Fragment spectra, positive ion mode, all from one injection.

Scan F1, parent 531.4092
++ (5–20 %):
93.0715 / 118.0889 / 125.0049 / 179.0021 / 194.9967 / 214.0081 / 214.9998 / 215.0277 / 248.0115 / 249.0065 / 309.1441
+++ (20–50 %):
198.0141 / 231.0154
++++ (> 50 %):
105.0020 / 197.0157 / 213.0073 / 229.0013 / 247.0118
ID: Tentative composition C30H59O5S+. This spectrum alone may not be enough to confirm it. Much of the strong signal is not assigned to this ion. Elutes at 307 s.

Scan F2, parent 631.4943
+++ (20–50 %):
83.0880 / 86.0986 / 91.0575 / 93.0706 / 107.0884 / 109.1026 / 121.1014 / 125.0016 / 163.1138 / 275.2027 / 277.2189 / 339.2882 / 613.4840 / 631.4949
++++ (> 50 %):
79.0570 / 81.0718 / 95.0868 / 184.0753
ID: Neutral losses: H2O to 613.4840. By mass alone: 121.1014 C9H13+, 109.1026 C8H13+, 95.0868 C7H11+, 93.0706 C7H9+. Formula: undetermined. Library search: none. Elutes at 308 s.

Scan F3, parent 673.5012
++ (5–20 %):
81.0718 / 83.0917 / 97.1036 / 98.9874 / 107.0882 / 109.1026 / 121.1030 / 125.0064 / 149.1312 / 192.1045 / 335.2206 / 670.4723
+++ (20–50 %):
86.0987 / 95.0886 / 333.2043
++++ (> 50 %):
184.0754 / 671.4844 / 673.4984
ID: By mass alone: 109.1026 C8H13+. Formula: undetermined. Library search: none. Elutes at 309 s.

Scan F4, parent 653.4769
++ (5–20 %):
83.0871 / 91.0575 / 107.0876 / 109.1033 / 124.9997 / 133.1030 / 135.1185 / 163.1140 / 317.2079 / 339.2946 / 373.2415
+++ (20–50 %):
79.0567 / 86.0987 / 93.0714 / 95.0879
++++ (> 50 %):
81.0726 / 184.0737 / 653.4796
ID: By mass alone: 135.1185 C10H15+, 93.0714 C7H9+, 83.0871 C6H11+. Formula: undetermined. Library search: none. Elutes at 311 s.

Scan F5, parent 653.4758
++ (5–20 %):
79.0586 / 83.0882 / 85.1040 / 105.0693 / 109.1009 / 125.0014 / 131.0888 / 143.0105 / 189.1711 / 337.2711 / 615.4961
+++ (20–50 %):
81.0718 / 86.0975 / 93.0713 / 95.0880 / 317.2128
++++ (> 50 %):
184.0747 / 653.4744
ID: By mass alone: 93.0713 C7H9+, 86.0975 C5H12N+. Formula: undetermined. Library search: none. Elutes at 312 s.

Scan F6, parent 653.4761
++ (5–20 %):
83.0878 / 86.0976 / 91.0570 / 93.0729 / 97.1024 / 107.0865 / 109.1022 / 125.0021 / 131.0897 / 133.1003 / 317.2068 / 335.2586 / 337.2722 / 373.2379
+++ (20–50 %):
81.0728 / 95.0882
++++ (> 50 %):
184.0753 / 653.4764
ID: By mass alone: 109.1022 C8H13+, 107.0865 C8H11+, 97.1024 C7H13+, 86.0976 C5H12N+. Formula: undetermined. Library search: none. Elutes at 315 s.

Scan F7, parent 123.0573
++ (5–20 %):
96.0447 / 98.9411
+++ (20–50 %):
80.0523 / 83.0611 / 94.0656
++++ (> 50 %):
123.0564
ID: Tentative composition C4H12O2P+. May be an in-source fragment. Elutes at 317 s.

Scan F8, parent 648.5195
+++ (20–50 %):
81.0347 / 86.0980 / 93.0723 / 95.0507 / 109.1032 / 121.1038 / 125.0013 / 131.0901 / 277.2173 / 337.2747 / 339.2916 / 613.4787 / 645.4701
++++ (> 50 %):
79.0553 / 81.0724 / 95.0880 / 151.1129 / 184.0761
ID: Neutral losses: H2O + NH3 to 613.4787. By mass alone: 95.0507 C6H7O+, 86.0980 C5H12N+, 79.0553 C6H7+. Formula: undetermined. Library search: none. Elutes at 318 s.

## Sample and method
Organisms in the study include: Mus musculus, Trypanosoma cruzi
Acquired on: maXis
Study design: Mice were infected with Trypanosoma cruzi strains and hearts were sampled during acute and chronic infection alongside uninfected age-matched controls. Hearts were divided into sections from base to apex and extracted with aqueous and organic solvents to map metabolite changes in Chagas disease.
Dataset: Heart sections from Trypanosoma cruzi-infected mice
